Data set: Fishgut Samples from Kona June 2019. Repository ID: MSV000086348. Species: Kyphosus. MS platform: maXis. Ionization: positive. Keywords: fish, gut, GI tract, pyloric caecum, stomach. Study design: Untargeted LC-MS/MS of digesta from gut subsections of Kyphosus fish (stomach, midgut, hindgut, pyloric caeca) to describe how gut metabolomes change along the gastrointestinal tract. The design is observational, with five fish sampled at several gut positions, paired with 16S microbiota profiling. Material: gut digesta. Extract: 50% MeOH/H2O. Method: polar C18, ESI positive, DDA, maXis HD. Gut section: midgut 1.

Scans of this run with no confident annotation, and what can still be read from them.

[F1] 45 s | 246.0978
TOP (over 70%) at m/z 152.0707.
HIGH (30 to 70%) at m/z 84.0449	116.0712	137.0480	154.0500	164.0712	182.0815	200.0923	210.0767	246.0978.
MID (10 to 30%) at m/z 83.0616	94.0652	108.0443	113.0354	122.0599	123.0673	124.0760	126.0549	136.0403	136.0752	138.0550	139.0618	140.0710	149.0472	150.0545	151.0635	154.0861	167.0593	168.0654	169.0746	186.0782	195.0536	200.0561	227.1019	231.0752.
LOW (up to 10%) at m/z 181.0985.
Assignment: Tentatively Mycosporine glycine, COC1=C(NCC(=O)O)CC(O)(CO)CC1=O (C10H15NO6, [M+H]+). Class: Carboxylic acids and derivatives.
Peak formulas, by exact mass: 84.0449 C4H6NO+ (loss of C6H10O5); 94.0652 C6H8N+ (loss of C4H8O6); 108.0443 C6H6NO+ (loss of C4H10O5); 116.0712 C5H10NO2+ (loss of C5H6O4); 122.0599 C7H8NO+ (loss of C3H8O5); 123.0673 C7H9NO+•; 124.0760 C7H10NO+ (loss of C3H6O5); 126.0549 C6H8NO2+ (loss of C4H8O4); 136.0403 C7H6NO2+ (loss of C3H10O4); 136.0752 C8H10NO+ (loss of C2H6O5); 137.0480 C7H7NO2+•; 138.0550 C7H8NO2+ (loss of C3H8O4); 140.0710 C7H10NO2+ (loss of C3H6O4); 149.0472 C8H7NO2+•; 150.0545 C8H8NO2+ (loss of C2H8O4); 151.0635 C8H9NO2+•; 152.0707 C8H10NO2+ (loss of C2H6O4); 154.0500 C7H8NO3+ (loss of C3H8O3); 154.0861 C8H12NO2+ (loss of C2H4O4); 164.0712 C9H10NO2+ (loss of CH6O4); 168.0654 C8H10NO3+ (loss of C2H6O3); 169.0746 C8H11NO3+•; 182.0815 C9H12NO3+ (loss of CH2O2 + H2O); 195.0536 C9H9NO4+•; 200.0561 C8H10NO5+ (loss of C2H6O); 200.0923 C9H14NO4+ (loss of CH2O2); 210.0767 C10H12NO4+ (loss of 2 H2O); 231.0752 C9H13NO6+•; 246.0978 C10H16NO6+ (precursor)
Structure candidates for C10H15NO6 [M+H]+, most likely first: Mycosporine glycine, COC1=C(NCC(=O)O)CC(O)(CO)CC1=O: 56%; something else: 44%

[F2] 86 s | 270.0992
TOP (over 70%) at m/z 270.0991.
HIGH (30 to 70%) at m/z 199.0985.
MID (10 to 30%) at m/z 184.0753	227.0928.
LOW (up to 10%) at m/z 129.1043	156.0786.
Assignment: Mass differences fit HNCO to 227.0928.

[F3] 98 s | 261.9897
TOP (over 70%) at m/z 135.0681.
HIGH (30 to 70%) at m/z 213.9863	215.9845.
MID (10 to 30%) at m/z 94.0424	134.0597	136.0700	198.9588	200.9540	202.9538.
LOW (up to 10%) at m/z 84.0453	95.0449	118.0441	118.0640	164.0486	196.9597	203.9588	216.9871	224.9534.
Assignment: Ion formula probably C9H11BrNO3+. What was isolated is the M+2 isotope of that ion.

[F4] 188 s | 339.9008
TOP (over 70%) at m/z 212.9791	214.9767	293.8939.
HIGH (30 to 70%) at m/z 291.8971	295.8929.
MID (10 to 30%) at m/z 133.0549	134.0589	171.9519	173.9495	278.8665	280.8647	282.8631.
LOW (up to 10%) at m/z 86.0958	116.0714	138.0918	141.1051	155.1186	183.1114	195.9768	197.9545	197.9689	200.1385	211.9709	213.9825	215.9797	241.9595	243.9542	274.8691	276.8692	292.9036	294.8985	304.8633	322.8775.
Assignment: Likely inorganic or metal-containing ion.

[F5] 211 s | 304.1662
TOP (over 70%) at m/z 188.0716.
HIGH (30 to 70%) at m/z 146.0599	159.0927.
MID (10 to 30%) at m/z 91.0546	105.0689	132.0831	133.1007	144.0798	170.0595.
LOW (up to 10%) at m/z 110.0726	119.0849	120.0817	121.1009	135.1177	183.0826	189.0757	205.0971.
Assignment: Tentatively Val-trp, CC(C)C(N)C(=O)NC(Cc1c[nH]c2ccccc12)C(=O)O or a related isomer (C16H21N3O3, [M+H]+). Class: Carboxylic acids and derivatives.
Peak formulas, by exact mass: 91.0546 C7H7+; 119.0849 C9H11+ (loss of C7H11N3O3); 120.0817 C8H10N+ (loss of C8H12N2O3); 121.1009 C9H13+ (loss of C7H9N3O3); 133.1007 C10H13+ (loss of C6H9N3O3); 135.1177 C10H15+ (loss of C6H7N3O3); 146.0599 C9H8NO+ (loss of C7H14N2O2); 159.0927 C10H11N2+ (loss of C6H11NO3); 170.0595 C11H8NO+ (loss of C5H14N2O2); 188.0716 C11H10NO2+ (loss of C5H12N2O); 205.0971 C11H13N2O2+ (loss of C5H9NO)
Structure candidates for C16H21N3O3 [M+H]+, most likely first: Val-trp, CC(C)C(N)C(=O)NC(Cc1c[nH]c2ccccc12)C(=O)O: 60%; 2-(2-aminopentanoylamino)-3-(1H-indol-3-yl)propanoic acid, CCCC(N)C(=O)NC(Cc1c[nH]c2ccccc12)C(=O)O: 7%; tryptophylvaline, CC(C)C(NC(=O)C(N)Cc1c[nH]c2ccccc12)C(=O)O: 4%; something else: 29%

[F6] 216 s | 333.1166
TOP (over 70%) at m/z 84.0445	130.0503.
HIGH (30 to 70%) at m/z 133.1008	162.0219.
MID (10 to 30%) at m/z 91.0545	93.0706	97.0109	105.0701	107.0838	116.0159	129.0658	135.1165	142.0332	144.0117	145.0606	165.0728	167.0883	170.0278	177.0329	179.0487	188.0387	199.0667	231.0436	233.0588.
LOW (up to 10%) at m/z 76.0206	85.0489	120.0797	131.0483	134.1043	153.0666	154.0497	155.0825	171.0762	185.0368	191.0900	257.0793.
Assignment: Fragments with one fitting formula: 171.0762 C7H11N2O3+, 145.0606 C5H9N2O3+, 135.1165 C10H15+, 133.1008 C10H13+, 130.0503 C5H8NO3+, 129.0658 C5H9N2O2+, 105.0701 C8H9+, 93.0706 C7H9+, 91.0545 C7H7+, 84.0445 C4H6NO+. Commonly read as 84.0445 (glutamate or glutamine fragment), though other structures fit.

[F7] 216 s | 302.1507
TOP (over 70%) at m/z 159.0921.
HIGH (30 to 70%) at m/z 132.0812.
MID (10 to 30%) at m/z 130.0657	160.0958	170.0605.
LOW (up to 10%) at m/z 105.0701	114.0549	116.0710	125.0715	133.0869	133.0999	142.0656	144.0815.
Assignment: Likely trp-pro, NC(Cc1c[nH]c2ccccc12)C(=O)N1CCCC1C(=O)O or a close isomer (C16H19N3O3, [M+H]+). Class: Carboxylic acids and derivatives.
Peak formulas, by exact mass: 114.0549 C5H8NO2+ (loss of C11H12N2O); 116.0710 C5H10NO2+ (loss of C11H10N2O); 125.0715 C6H9N2O+ (loss of C10H11NO2); 130.0657 C9H8N+ (loss of C7H12N2O3); 132.0812 C9H10N+ (loss of C7H10N2O3); 142.0656 C10H8N+ (loss of C6H12N2O3); 144.0815 C10H10N+ (loss of C6H10N2O3); 159.0921 C10H11N2+ (loss of C6H9NO3); 170.0605 C11H8NO+ (loss of C5H12N2O2)
Structure candidates for C16H19N3O3 [M+H]+, most likely first: trp-pro, NC(Cc1c[nH]c2ccccc12)C(=O)N1CCCC1C(=O)O: 85%; something else: 15%

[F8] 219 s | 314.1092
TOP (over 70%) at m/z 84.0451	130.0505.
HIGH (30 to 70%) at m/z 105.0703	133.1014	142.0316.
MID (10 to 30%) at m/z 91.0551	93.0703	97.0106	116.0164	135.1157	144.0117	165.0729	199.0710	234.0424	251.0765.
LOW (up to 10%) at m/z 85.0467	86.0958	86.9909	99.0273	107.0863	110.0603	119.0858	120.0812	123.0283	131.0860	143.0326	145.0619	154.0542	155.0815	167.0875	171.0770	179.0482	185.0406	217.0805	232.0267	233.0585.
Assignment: Fragments with one fitting formula: 130.0505 C5H8NO3+, 107.0863 C8H11+, 105.0703 C8H9+, 93.0703 C7H9+, 91.0551 C7H7+, 86.0958 C5H12N+, 84.0451 C4H6NO+. Commonly read as 84.0451 (glutamate or glutamine fragment), though other structures fit.

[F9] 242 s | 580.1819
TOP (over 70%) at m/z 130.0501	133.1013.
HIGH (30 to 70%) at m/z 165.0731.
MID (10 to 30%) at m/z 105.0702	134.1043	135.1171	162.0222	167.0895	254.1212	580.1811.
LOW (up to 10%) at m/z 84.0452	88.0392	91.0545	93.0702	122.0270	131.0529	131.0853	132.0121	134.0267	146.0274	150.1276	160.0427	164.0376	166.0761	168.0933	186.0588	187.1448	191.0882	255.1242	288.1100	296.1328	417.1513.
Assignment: Fragments with one fitting formula: 135.1171 C10H15+, 133.1013 C10H13+, 131.0853 C10H11+, 130.0501 C5H8NO3+, 105.0702 C8H9+, 91.0545 C7H7+.

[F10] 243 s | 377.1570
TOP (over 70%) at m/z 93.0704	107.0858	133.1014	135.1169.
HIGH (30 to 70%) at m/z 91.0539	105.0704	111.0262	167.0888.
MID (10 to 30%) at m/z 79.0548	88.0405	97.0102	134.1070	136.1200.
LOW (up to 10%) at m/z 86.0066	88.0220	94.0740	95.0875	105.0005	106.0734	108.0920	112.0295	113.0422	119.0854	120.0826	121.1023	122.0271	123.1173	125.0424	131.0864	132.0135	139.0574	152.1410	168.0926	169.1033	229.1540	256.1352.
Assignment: Fragments with one fitting formula: 135.1169 C10H15+, 133.1014 C10H13+, 107.0858 C8H11+, 105.0704 C8H9+, 93.0704 C7H9+, 91.0539 C7H7+, 79.0548 C6H7+. Commonly read as 91.0539 (benzyl or tropylium), though other structures fit.

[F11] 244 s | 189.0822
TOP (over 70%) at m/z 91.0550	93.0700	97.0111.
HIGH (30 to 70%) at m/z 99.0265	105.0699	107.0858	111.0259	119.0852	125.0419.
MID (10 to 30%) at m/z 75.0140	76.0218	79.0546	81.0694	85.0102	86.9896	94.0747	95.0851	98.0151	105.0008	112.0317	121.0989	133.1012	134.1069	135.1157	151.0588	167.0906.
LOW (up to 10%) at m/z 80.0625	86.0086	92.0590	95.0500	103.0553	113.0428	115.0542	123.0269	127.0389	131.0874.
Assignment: No confident match or formula.

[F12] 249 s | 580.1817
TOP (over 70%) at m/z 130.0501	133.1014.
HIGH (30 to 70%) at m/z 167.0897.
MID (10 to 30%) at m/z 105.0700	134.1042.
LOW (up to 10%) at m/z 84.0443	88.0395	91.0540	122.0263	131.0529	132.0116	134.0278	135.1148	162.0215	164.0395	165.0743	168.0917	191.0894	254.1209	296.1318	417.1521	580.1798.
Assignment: Fragments with one fitting formula: 133.1014 C10H13+, 130.0501 C5H8NO3+, 105.0700 C8H9+, 84.0443 C4H6NO+.

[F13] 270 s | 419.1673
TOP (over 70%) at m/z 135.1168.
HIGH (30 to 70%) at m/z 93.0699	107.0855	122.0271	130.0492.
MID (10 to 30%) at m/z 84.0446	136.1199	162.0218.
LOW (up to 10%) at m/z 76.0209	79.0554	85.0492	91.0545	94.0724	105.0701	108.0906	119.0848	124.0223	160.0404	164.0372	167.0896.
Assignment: Fragments with one fitting formula: 135.1168 C10H15+, 130.0492 C5H8NO3+, 107.0855 C8H11+, 105.0701 C8H9+, 93.0699 C7H9+, 91.0545 C7H7+, 84.0446 C4H6NO+, 79.0554 C6H7+. Commonly read as 84.0446 (glutamate or glutamine fragment), though other structures fit.

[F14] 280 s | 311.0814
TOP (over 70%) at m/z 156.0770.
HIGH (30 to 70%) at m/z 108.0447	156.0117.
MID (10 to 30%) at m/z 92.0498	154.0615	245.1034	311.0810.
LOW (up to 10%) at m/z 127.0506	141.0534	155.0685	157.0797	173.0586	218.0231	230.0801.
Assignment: [M+H]+ of C12H14N4O4S, probably Sulfadimethoxine, COc1cc(NS(=O)(=O)c2ccc(N)cc2)nc(OC)n1. Class: Benzene and substituted derivatives.
Peak formulas, by exact mass: 92.0498 C6H6N+; 108.0447 C6H6NO+; 127.0506 C5H7N2O2+ (loss of C7H8N2O2S); 154.0615 C6H8N3O2+ (loss of C6H7NO2S); 156.0117 C6H6NO2S+ (loss of C6H9N3O2); 156.0770 C6H10N3O2+ (loss of C6H5NO2S); 218.0231 C6H8N3O4S+ (loss of C6H7N); 245.1034 C12H13N4O2+ (loss of H2O2S); 311.0810 C12H15N4O4S+ (precursor)
Structure candidates for C12H14N4O4S [M+H]+, most likely first: Sulfadimethoxine, COc1cc(NS(=O)(=O)c2ccc(N)cc2)nc(OC)n1: 79%; sulphamoprine, COc1cc(OC)nc(NS(=O)(=O)c2ccc(N)cc2)n1: 9%; Sulfadoxine, COc1ncnc(NS(=O)(=O)c2ccc(N)cc2)c1OC: 5%; something else: 7%

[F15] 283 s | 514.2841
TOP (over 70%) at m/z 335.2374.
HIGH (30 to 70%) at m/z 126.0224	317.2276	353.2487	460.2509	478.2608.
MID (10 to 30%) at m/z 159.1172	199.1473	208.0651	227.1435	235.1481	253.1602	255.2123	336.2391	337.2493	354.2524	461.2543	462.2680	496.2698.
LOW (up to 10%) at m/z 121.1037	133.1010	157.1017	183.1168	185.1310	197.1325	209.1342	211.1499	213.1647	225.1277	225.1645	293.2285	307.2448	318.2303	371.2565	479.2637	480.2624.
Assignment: Tentatively 7-oxo-taurodeoxycholate, CC(CCC(=O)NCCS(=O)(=O)O)C1CCC2C3C(=O)CC4CC(O)CCC4(C)C3CC(O)C12C (C26H43NO7S, [M+H]+). Class: Steroids and steroid derivatives.
Peak formulas, by exact mass: 126.0224 C2H8NO3S+; 133.1010 C10H13+; 157.1017 C12H13+; 159.1172 C12H15+; 183.1168 C14H15+; 197.1325 C15H17+; 199.1473 C15H19+; 208.0651 C7H14NO4S+; 213.1647 C16H21+; 225.1277 C16H17O+; 225.1645 C17H21+; 227.1435 C16H19O+; 235.1481 C18H19+; 253.1602 C18H21O+; 255.2123 C19H27+; 293.2285 C19H33S+; 307.2448 C20H35S+; 317.2276 C24H29+ (loss of C2H15NO7S); 335.2374 C24H31O+ (loss of C2H13NO6S); 353.2487 C24H33O2+ (loss of C2H11NO5S); 371.2565 C24H35O3+ (loss of C2H9NO4S); 460.2509 C26H38NO4S+ (loss of 3 H2O); 478.2608 C26H40NO5S+ (loss of 2 H2O)
Structure candidates for C26H43NO7S [M+H]+, most likely first: 7-oxo-taurodeoxycholate, CC(CCC(=O)NCCS(=O)(=O)O)C1CCC2C3C(=O)CC4CC(O)CCC4(C)C3CC(O)C12C: 69%; something else: 31%

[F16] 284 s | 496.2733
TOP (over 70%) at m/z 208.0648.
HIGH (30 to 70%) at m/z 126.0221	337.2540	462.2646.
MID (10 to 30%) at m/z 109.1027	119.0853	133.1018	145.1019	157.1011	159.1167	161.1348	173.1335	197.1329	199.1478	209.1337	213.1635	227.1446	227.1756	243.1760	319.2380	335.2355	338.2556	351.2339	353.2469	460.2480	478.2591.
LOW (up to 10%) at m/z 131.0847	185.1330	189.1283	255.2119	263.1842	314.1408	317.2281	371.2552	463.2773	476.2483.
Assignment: Ion C26H42NO6S+, likely [M+H-H2O]+ of C26H43NO7S; structure open. Class: Steroids and steroid derivatives.
Peak formulas, by exact mass: 119.0853 C9H11+; 126.0221 C2H8NO3S+; 133.1018 C10H13+; 145.1019 C11H13+; 157.1011 C12H13+; 159.1167 C12H15+; 173.1335 C13H17+; 185.1330 C14H17+; 189.1283 C13H17O+; 197.1329 C15H17+; 199.1478 C15H19+; 208.0648 C7H14NO4S+; 209.1337 C16H17+; 213.1635 C16H21+; 227.1446 C16H19O+; 243.1760 C17H23O+; 255.2119 C19H27+; 314.1408 C15H24NO4S+ (loss of C11H18O2); 317.2281 C24H29+ (loss of C2H13NO6S); 335.2355 C24H31O+ (loss of C2H11NO5S); 337.2540 C24H33O+ (loss of C2H9NO5S); 353.2469 C24H33O2+ (loss of C2H9NO4S)
Structure candidates, most likely first: CC(CCC(=O)NCCS(=O)(=O)O)C1CCC2C3=CCC4CC(O)CCC4(C)C3=CC(O)C21C as [M+H]+ (in silico): 10%; CC(CCC(=O)NCCS(=O)(=O)O)C1CCC2C3C(O)CC4CC(=O)CCC4(C)C3CC(O)C12C as [M+H-H2O]+: 9%; something else: 81%
